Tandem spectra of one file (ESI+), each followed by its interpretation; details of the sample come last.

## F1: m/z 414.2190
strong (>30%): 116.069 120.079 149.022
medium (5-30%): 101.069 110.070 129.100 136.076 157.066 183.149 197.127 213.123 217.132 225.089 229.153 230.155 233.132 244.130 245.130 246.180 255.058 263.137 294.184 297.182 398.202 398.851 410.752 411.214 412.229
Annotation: Low-mass fragments fit 116.069 C5H10NO2+, 101.069 C4H9N2O+. Ranked ion formulas (unconfirmed): C23H32N3O2S+, score 0.20. RT 5.7 min.

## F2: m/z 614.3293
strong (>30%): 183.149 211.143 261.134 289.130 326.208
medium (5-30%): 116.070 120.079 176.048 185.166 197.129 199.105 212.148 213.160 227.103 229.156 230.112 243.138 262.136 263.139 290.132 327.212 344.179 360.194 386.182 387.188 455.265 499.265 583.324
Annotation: Best ion formula, uncertain: C30H44N7O7+. RT 6.6 min.
Assigned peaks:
  116.070: C5H10NO2+
  120.079: C8H10N+
  183.149: C10H19N2O+
  197.129: C15H17+
  199.105: C9H15N2O3+
  211.143: C11H19N2O2+
  229.156: C16H21O+
  289.130: C19H17N2O+
  386.182: C19H24N5O4+

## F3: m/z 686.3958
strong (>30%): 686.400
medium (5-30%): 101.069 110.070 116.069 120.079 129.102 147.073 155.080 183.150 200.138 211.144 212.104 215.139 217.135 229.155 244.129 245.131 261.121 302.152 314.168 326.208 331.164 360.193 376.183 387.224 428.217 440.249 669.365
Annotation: Likely formula C33H51N9O7 ([M+H]+, ion C33H52N9O7+). This scan alone may not settle the call. RT 5.1 min.
Structure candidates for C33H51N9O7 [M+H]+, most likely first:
  CCC(C)C(NC(=O)C1CCCN1C(=O)C(Cc1ccccc1)NC(=O)C1CCCN1C(=O)CNC(=O)C(N)CCCNC(=N)N)C(=O)O (34%)
  none of these (66%)
Assigned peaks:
  101.069: C4H9N2O+
  110.070: C5H8N3+
  116.069: C5H10NO2+
  120.079: C8H10N+
  129.102: C6H13N2O+
  155.080: C7H11N2O2+
  183.150: C10H19N2O+
  200.138: C9H18N3O2+
  211.144: C11H19N2O2+
  212.104: C14H14NO+
  669.365: C33H49N8O7+ loss of NH3
  686.400: precursor

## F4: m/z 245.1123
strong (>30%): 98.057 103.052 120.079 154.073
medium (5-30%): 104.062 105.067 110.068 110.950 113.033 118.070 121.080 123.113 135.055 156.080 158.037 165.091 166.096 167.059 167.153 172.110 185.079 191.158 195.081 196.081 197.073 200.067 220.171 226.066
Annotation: Best ion formula, uncertain: C10H17N2O5+. The call may need more than this one scan. RT 5.7 min.
Assigned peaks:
  98.057: C5H8NO+ loss of C5H9NO4
  103.052: C8H7+ loss of C2H10N2O5
  105.067: C8H9+ loss of C2H8N2O5
  113.033: C4H5N2O2+ loss of C6H12O3
  120.079: C8H10N+ loss of C2H7NO5
  135.055: C7H7N2O+ loss of C3H10O4
  185.079: C9H13O4+ loss of CH4N2O

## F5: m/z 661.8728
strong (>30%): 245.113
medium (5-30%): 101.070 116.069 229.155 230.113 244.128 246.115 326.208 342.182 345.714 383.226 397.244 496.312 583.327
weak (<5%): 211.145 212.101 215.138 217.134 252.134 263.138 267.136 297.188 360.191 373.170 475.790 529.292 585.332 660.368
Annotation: Low-mass fragments fit 116.069 C5H10NO2+, 101.070 C4H9N2O+. RT 6.2 min.

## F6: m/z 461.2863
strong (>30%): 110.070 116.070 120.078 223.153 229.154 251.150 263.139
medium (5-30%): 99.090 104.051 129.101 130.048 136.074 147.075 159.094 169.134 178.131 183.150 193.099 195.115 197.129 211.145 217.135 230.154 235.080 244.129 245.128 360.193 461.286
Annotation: Low-mass fragments fit 169.134 C9H17N2O+, 116.070 C5H10NO2+, 99.090 C5H11N2+. RT 5.6 min.

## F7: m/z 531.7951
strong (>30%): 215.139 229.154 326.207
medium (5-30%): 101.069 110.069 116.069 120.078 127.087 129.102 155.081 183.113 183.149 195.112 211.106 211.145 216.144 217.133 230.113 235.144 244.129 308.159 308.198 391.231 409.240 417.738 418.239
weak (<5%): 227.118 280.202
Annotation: Low-mass fragments fit 116.069 C5H10NO2+, 101.069 C4H9N2O+. RT 5.9 min.

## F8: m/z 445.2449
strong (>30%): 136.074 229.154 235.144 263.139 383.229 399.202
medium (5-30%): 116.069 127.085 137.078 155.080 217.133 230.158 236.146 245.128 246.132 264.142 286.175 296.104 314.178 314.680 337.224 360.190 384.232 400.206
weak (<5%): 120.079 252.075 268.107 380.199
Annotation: Precursor loses C2H6O to 399.202. Low-mass fragments fit 116.069 C5H10NO2+. RT 6.0 min.

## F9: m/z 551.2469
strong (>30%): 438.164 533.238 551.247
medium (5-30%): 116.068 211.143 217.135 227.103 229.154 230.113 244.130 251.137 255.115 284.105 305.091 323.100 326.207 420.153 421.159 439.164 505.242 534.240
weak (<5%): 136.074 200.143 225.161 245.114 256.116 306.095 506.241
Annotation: Precursor loses H2O to 533.238, CH2O2 to 505.242. Low-mass fragments fit 116.068 C5H10NO2+. Ranked ion formulas (unconfirmed): C34H35N2O5+, score 0.17. RT 6.4 min.

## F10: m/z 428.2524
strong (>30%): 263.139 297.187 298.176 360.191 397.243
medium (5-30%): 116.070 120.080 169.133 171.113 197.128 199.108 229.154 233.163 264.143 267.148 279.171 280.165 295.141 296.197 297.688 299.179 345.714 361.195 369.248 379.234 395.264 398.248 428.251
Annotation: Precursor loses C5H8 to 360.191. Low-mass fragments fit 116.070 C5H10NO2+. RT 5.9 min.

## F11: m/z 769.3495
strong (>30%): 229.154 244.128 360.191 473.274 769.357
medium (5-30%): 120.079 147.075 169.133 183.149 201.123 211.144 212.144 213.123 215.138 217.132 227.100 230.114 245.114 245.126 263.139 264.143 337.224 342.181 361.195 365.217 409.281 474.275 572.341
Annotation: Likely formula C39H50N6O9 ([M+Na]+, ion C39H50N6NaO9+). Another ion of the same compound would help confirm this. RT 6.2 min.
Assigned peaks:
  169.133: C9H17N2O+
  183.149: C10H19N2O+
  212.144: C7H19N5NaO+

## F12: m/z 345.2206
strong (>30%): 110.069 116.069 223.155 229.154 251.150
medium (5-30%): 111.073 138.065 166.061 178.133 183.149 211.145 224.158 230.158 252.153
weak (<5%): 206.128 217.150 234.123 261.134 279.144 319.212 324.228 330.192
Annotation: Probably not a sample metabolite as such: magnesium adduct ion, MgC13H34N2O5Na+. RT 5.5 min.

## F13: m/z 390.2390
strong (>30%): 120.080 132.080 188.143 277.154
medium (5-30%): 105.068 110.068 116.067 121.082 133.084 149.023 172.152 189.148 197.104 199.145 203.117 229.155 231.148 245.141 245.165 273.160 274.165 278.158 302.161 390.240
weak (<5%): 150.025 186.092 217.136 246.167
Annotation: Best ion formula, uncertain: C21H32N3O4+. RT 6.4 min.
Assigned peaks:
  105.068: C8H9+
  120.080: C8H10N+
  132.080: C9H10N+
  149.023: C8H5O3+
  186.092: C12H12NO+
  188.143: C13H18N+
  197.104: C13H13N2+ loss of C8H19NO4
  199.145: C15H19+ loss of C6H13N3O4
  203.117: C12H15N2O+ loss of C9H17NO3
  231.148: C14H19N2O+ loss of C7H13NO3
  245.165: C15H21N2O+ loss of C6H11NO3
  302.161: C20H20N3+ loss of CH12O4

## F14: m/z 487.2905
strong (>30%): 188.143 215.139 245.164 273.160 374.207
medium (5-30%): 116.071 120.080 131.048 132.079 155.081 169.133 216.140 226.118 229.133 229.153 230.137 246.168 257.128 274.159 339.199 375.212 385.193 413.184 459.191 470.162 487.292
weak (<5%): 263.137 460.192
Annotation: Likely formula C26H38N4O5 ([M+H]+, ion C26H39N4O5+). RT 6.3 min.
Assigned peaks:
  116.071: C5H10NO2+
  120.080: C8H10N+
  131.048: C9H7O+
  132.079: C9H10N+
  155.081: C7H11N2O2+
  169.133: C9H17N2O+
  188.143: C13H18N+
  229.133: C14H17N2O+
  229.153: C11H21N2O3+
  245.164: C15H21N2O+
  263.137: C14H19N2O3+
  273.160: C16H21N2O2+
  274.159: C13H24NO5+
  339.199: C16H27N4O4+ loss of C10H12O
  487.292: precursor

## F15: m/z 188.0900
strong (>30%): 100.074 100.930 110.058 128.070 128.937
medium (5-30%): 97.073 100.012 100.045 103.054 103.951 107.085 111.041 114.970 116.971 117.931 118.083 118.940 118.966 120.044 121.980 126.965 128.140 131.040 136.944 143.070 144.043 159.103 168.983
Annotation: Best ion formula, uncertain: C8H14NO4+. RT 5.5 min.

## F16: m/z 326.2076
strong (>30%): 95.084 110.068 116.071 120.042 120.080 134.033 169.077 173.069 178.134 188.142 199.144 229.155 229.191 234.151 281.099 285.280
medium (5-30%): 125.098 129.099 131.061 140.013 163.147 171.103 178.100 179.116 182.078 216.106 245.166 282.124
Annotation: Best ion formula, uncertain: C16H28N3O4+. The call may need more than this one scan. RT 5.8 min.
Assigned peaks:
  95.084: C7H11+
  116.071: C5H10NO2+
  120.042: C7H6NO+
  120.080: C8H10N+
  134.033: C6H4N3O+ loss of C10H24O3
  163.147: C12H19+ loss of C4H9N3O4
  173.069: C10H9N2O+ loss of C6H19NO3
  179.116: C10H15N2O+ loss of C6H13NO3
  182.078: C9H12NO3+ loss of C7H16N2O
  188.142: C13H18N+ loss of C3H10N2O4
  229.191: C12H25N2O2+ loss of C4H3NO2

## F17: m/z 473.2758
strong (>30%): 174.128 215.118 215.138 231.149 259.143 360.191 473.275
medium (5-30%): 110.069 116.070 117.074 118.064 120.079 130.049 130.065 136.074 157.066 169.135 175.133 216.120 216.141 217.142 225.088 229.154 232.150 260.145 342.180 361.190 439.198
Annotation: Best ion formula, uncertain: C25H37N4O5+. RT 6.3 min.
Assigned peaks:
  110.069: C5H8N3+
  116.070: C5H10NO2+
  118.064: C8H8N+
  120.079: C8H10N+
  130.049: C5H8NO3+
  130.065: C9H8N+
  136.074: C8H10NO+
  174.128: C12H16N+
  215.118: C13H15N2O+
  215.138: C10H19N2O3+
  225.088: C15H13O2+
  231.149: C14H19N2O+
  361.190: C23H25N2O2+ loss of C2H12N2O3
  473.275: precursor

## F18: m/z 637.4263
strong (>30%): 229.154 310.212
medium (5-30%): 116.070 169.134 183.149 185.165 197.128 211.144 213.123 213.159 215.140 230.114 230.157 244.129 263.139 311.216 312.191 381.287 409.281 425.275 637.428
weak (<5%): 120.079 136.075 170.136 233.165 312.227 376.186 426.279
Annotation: Likely formula C32H56N6O7 ([M+H]+, ion C32H57N6O7+). RT 5.8 min.
Assigned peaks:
  116.070: C5H10NO2+
  120.079: C8H10N+
  169.134: C9H17N2O+
  183.149: C10H19N2O+
  185.165: C10H21N2O+
  197.128: C10H17N2O2+
  215.140: C15H19O+
  230.114: C14H16NO2+
  409.281: C21H37N4O4+
  425.275: C21H37N4O5+
  637.428: precursor

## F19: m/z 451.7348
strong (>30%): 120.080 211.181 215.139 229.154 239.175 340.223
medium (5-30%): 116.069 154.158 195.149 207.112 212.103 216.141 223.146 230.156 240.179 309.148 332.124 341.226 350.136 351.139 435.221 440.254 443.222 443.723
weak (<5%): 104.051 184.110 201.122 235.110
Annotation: Low-mass fragments fit 154.158 C10H20N+, 116.069 C5H10NO2+. RT 5.3 min.

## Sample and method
Source: Photorhabdus
Acquired on: impact
Preparation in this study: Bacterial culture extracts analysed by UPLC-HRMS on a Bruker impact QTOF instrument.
Project: Xenorhabdus Photorhabdus GoetheUni
